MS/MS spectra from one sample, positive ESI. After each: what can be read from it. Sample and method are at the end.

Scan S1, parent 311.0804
92.049|95 C6H6N+ / 93.052|27 / 96.047|28 / 108.044|331 C6H6NO+ / 109.043|34 /
113.071|27 / 140.046|48 C5H6N3O2+ / 141.055|30 / 154.060|66 C6H8N3O2+ / 155.068|44 /
156.011|266 C6H6NO2S+ / 156.076|999 C6H10N3O2+ / 157.014|37 / 157.079|133 / 173.055|57 C6H9N2O4+ /
218.020|68 / 230.079|36 / 245.105|109 C12H13N4O2+ (H2O2S lost) / 311.085|134 C12H15N4O4S+ precursor
Annotation?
Likely Sulfadimethoxine, COc1cc(NS(=O)(=O)c2ccc(N)cc2)nc(OC)n1 (C12H14N4O4S, [M+H]+). Class: Benzene and substituted derivatives. Confidence 0.79. RT 232 s.
Possible structures for C12H14N4O4S [M+H]+ (probability): Sulfadimethoxine, COc1cc(NS(=O)(=O)c2ccc(N)cc2)nc(OC)n1 (79%) | sulphamoprine, COc1cc(OC)nc(NS(=O)(=O)c2ccc(N)cc2)n1 (9%) | Sulfadoxine, COc1ncnc(NS(=O)(=O)c2ccc(N)cc2)c1OC (5%) | something else (7%)

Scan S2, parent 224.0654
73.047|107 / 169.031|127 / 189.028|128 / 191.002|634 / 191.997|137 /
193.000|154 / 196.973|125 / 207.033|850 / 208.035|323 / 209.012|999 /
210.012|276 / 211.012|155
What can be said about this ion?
Likely metal adduct ion. Confidence 0.54. RT 296 s.

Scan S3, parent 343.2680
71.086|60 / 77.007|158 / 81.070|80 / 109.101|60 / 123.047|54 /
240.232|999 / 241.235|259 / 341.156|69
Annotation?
Small ions: 81.070 C6H9+, 71.086 C5H11+. Formula: undetermined. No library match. RT 314 s.

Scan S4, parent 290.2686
74.059|43 C3H8NO+ / 88.076|232 C4H10NO+ / 118.088|115 C5H12NO2+ / 121.104|45 / 140.992|41 /
145.049|58 / 242.198|56 / 242.248|999 C15H32NO+ (CH4O2 lost) / 243.251|228 / 272.253|61 /
290.269|540 C16H36NO3+ precursor
Best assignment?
Ion formula probably C16H36NO3+. Confidence 0.50. RT 320 s.
Possible structures for C16H36NO3 [M]+ (probability): dodecyl-hydroxy-bis(2-hydroxyethyl)azanium, CCCCCCCCCCCC[N+](O)(CCO)CCO (43%) | something else (57%)

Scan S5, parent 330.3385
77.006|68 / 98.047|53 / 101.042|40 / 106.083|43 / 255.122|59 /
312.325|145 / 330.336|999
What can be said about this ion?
Ion formula probably C20H44NO2+. This scan alone may not settle the call. RT 395 s.

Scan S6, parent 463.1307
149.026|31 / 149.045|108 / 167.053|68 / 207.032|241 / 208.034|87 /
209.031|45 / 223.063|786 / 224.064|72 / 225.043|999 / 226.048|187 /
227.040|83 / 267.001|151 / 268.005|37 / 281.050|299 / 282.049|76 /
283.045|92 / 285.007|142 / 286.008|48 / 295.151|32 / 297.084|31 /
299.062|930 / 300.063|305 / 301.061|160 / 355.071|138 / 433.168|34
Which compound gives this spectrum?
Formula: undetermined. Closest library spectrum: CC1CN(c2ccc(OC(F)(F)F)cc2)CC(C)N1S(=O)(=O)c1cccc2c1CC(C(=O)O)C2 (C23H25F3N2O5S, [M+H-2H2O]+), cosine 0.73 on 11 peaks; too weak to name it. RT 461 s.

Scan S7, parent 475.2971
97.065|53 C6H9O+ / 123.039|112 / 147.120|50 / 251.048|999 / 252.051|193 /
307.109|894 C16H20O4P+ / 308.111|209 / 363.170|650 C20H28O4P+ / 364.174|167 / 473.361|50
What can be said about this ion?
Likely formula C28H43O4P ([M+H]+, ion C28H44O4P+). Class: Organic phosphoric acids and derivatives. Confidence 0.89. RT 484 s.
Possible structures for C28H43O4P [M+H]+ (probability): bis(2,4-ditert-butylphenyl) hydrogen phosphate, CC(C)(C)c1ccc(OP(=O)(O)Oc2ccc(C(C)(C)C)cc2C(C)(C)C)c(C(C)(C)C)c1 (30%) | bis(2,6-ditert-butylphenyl) hydrogen phosphate, CC(C)(C)c1cccc(C(C)(C)C)c1OP(=O)(O)Oc1c(C(C)(C)C)cccc1C(C)(C)C (7%) | CC(C)(C)CC(C)(C)c1ccc(OP(=O)(O)Oc2ccc(C(C)(C)CC(C)(C)C)cc2)cc1 (4%) | bis(3,5-ditert-butylphenyl) hydrogen phosphate, CC(C)(C)c1cc(OP(=O)(O)Oc2cc(C(C)(C)C)cc(C(C)(C)C)c2)cc(C(C)(C)C)c1 (3%) | something else (56%)

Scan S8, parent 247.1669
107.061|121 C6H7N2+ / 124.057|45 / 124.087|999 C6H10N3+ / 125.090|137 / 135.973|43 /
148.086|275 C8H10N3+ (C4H9N3 lost) / 165.114|90 C8H13N4+ (C4H6N2 lost)
What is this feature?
Ion formula probably C12H19N6+. Confidence 0.74. RT 522 s.

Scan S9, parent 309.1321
69.071|278 C5H9+ / 83.049|330 C5H7O+ / 88.076|961 / 95.086|267 C7H11+ / 102.091|635 /
107.085|323 C8H11+ / 116.108|326 / 123.044|347 / 123.081|274 C8H11O+ / 135.116|392 C10H15+ /
137.060|274 / 139.071|385 / 142.120|298 / 149.136|361 / 172.174|291 /
179.067|333 / 181.084|326 / 214.212|278 / 237.113|909 / 249.110|968 C12H18NaO4+ (C2H4O2 lost) /
251.126|999 / 253.140|368 C12H22NaO4+ (C2O2 lost) / 265.112|326 / 307.149|527
Identity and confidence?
Ion formula probably C14H22NaO6+. This scan alone may not settle the call. Confidence 0.71. RT 547 s.

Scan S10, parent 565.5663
97.064|31 / 123.041|64 / 137.059|40 / 197.075|37 / 211.099|31 /
223.093|81 / 226.957|37 / 235.137|30 / 237.109|57 / 281.091|31 /
281.138|48 / 281.294|219 C18H37N2+ / 282.281|999 C18H36NO+ / 283.284|124 / 295.151|87 /
299.309|219 / 300.304|88 / 309.325|187 C20H41N2+ / 310.311|917 C20H40NO+ / 311.314|289 /
319.190|37 / 323.154|57 / 327.336|161 C20H43N2O+ / 328.339|49 / 363.180|38 /
397.183|33 / 563.387|30 / 565.571|43 C36H73N2O2+ precursor
Identity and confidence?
Likely N-[2-(hexadecanoylamino)ethyl]octadecanamide, CCCCCCCCCCCCCCCCCC(=O)NCCNC(=O)CCCCCCCCCCCCCCC or a close isomer (C36H72N2O2, [M+H]+). Confidence 0.72. RT 547 s.
Possible structures for C36H72N2O2 [M+H]+ (probability): N-[2-(hexadecanoylamino)ethyl]octadecanamide, CCCCCCCCCCCCCCCCCC(=O)NCCNC(=O)CCCCCCCCCCCCCCC (72%) | something else (28%)

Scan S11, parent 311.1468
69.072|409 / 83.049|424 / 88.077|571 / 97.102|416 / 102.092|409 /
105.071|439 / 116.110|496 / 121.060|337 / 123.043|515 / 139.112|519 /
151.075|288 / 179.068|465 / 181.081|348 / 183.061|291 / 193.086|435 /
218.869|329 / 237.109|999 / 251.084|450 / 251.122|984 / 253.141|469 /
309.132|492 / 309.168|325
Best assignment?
Ion formula probably C14H24NaO6+. This scan alone may not settle the call. RT 551 s.

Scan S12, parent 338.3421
69.070|277 C5H9+ / 71.085|188 C5H11+ / 72.080|130 C4H10N+ / 79.054|235 C6H7+ / 81.070|397 C6H9+ /
83.086|768 C6H11+ / 85.102|154 C6H13+ / 86.060|174 C4H8NO+ / 88.077|322 C4H10NO+ / 93.070|249 C7H9+ /
95.085|581 C7H11+ / 97.065|385 C6H9O+ / 97.101|935 C7H13+ / 100.075|585 C5H10NO+ / 102.091|299 C5H12NO+ /
107.086|450 C8H11+ / 109.101|399 C8H13+ / 111.080|328 C7H11O+ / 111.117|369 C8H15+ / 114.091|747 C6H12NO+ /
121.101|516 C9H13+ / 123.116|243 C9H15+ / 125.096|303 C8H13O+ / 128.107|298 C7H14NO+ / 135.116|999 C10H15+ /
137.132|140 C10H17+ / 139.112|306 C9H15O+ / 142.122|157 C8H16NO+ / 149.134|586 C11H17+ / 156.140|149 /
163.148|289 C12H19+ / 167.142|114 C11H19O+ / 296.331|278 C20H42N+ (C2H2O lost) / 303.305|286 C22H39+ (H2O + NH3 lost) / 321.315|202 C22H41O+ (NH3 lost) /
338.342|390 C22H44NO+ precursor
Best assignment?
Likely formula C22H43NO ([M+H]+, ion C22H44NO+). Class: Fatty Acyls. Confidence 0.95. RT 582 s.

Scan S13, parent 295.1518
107.087|113 C8H11+ / 123.042|95 / 123.080|74 C8H11O+ / 158.193|61 / 163.068|52 /
179.068|920 / 179.105|70 C9H16NaO2+ / 180.075|71 / 195.098|285 / 205.086|61 /
207.100|94 C10H16NaO3+ (C4H8O2 lost) / 223.097|72 / 235.093|256 C11H16NaO4+ (C3H8O lost) / 235.129|55 / 237.109|999 /
238.111|92 / 293.138|122 / 295.154|115
What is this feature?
Ion formula probably C14H24NaO5+. Confidence 0.80. RT 585 s.
Possible structures for C14H24O5 [M+Na]+ (probability): 1,2-bis[(4S)-2,2-dimethyl-1,3-dioxolan-4-yl]but-3-en-2-ol, C=CC(O)(CC1COC(C)(C)O1)C1COC(C)(C)O1 (16%) | something else (84%)

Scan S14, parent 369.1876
97.066|69 C6H9O+ / 109.064|89 C5H10NaO+ / 111.079|89 C5H12NaO+ / 121.062|197 C6H10NaO+ / 121.099|132 /
123.041|458 / 123.080|98 C8H11O+ / 125.021|109 C4H6NaO3+ / 137.056|127 / 165.055|132 C9H9O3+ /
179.068|432 / 180.074|98 / 181.082|171 / 183.063|263 C7H12NaO4+ / 184.891|132 /
193.082|168 / 195.098|166 / 209.081|161 / 221.117|149 C11H18NaO3+ / 223.092|160 /
235.131|152 / 237.110|999 / 238.110|139 / 249.106|77 / 251.123|154 /
253.153|73 / 255.121|72 C11H20NaO5+ / 263.124|73 C13H20NaO4+ / 293.133|188 / 295.150|123 /
309.167|211 C15H26NaO5+ (C2H4O2 lost) / 311.183|73 / 367.133|77 / 367.172|226 / 367.211|116 /
369.192|188 C17H30NaO7+ precursor
Annotation?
Ion formula probably C17H30NaO7+. Another ion of the same compound would help confirm this. Confidence 0.77. RT 588 s.

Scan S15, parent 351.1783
82.948|42 / 90.974|45 / 97.063|67 C4H10NaO+ / 123.042|123 / 132.988|44 /
163.075|100 C10H11O2+ / 167.066|42 / 177.087|41 C9H14NaO2+ / 179.068|144 / 179.107|53 C11H15O2+ /
181.082|96 / 191.069|56 C9H12NaO3+ / 193.085|112 / 205.086|45 / 207.097|47 /
209.079|196 / 219.095|49 / 221.118|53 C13H17O3+ / 223.090|90 / 233.112|150 /
235.093|533 C11H16NaO4+ / 235.128|52 / 236.100|46 / 237.109|108 / 247.132|74 /
275.124|48 C14H20NaO4+ (C3H8O2 lost) / 277.153|55 / 291.122|46 C14H20NaO5+ (C3H8O lost) / 291.160|118 C17H23O4+ (H5NaO2 lost) / 293.135|999 C14H22NaO5+ (C3H6O lost) /
294.141|74 / 295.114|93 C13H20NaO6+ (C4H8 lost) / 295.161|104 / 349.196|194 / 349.268|42 /
351.180|565 C17H28NaO6+ precursor
What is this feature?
Likely formula C17H28O6 ([M+Na]+, ion C17H28NaO6+). Confidence 0.82. RT 598 s.

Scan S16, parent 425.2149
121.062|151 C6H10NaO+ / 123.042|412 / 123.080|92 C8H11O+ / 137.057|126 / 139.074|106 /
151.073|83 C7H12NaO2+ / 177.090|122 C11H13O2+ / 179.068|413 / 179.103|111 C9H16NaO2+ / 181.082|522 /
191.065|80 / 193.085|312 / 195.068|98 / 195.097|390 / 197.078|189 C8H14NaO4+ /
209.078|164 / 221.117|187 C13H17O3+ / 223.095|230 / 235.094|77 C11H16NaO4+ / 235.130|246 C12H20NaO3+ /
237.110|999 / 238.114|183 / 239.091|219 / 251.127|214 / 253.140|107 C12H22NaO4+ /
255.123|95 C13H19O5+ / 277.144|81 / 293.136|147 C14H22NaO5+ / 295.153|301 / 307.152|135 C15H24NaO5+ /
336.228|83 / 365.152|155 / 365.192|159 C18H30NaO6+ (C2H4O2 lost) / 367.171|117 C17H28NaO7+ (C3H6O lost) / 423.225|246 /
425.215|233 C20H34NaO8+ precursor
Which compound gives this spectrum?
Likely formula C20H34O8 ([M+Na]+, ion C20H34NaO8+). Confidence 0.89. RT 603 s.

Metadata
Mass spectrometer: maXis
Study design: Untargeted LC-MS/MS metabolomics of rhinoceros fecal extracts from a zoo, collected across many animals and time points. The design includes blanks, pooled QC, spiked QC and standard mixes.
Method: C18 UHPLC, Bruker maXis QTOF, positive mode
Run type: blank
Data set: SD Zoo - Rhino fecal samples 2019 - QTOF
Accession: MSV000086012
